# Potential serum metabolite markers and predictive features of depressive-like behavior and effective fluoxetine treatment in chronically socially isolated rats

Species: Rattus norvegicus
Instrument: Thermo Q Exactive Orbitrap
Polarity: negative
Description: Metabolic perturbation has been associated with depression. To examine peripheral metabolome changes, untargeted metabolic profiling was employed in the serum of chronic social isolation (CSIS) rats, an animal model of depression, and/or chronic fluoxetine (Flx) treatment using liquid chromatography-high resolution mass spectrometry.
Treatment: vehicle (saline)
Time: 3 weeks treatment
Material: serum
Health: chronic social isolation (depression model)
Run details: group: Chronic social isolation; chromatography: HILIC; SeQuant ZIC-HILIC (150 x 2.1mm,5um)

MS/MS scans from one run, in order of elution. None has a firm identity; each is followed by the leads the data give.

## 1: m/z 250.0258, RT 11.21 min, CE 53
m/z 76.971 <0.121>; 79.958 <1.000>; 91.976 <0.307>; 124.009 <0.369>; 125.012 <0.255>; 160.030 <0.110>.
Tentative composition C12H9O4S-. The selected precursor is its M+1 isotope peak. Confidence 0.80.

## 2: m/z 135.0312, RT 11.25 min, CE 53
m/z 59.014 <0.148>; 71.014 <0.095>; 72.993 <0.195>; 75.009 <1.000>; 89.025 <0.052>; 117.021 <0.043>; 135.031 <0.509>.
Tentative composition C5H3N4O-. This scan alone may not settle the call. Much of the strong signal is not assigned to this ion.

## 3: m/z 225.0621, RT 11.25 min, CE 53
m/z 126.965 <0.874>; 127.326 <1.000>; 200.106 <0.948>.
Tentative composition C7H13O8-. This ion alone may not settle the call. Much of the strong signal is not assigned to this ion.
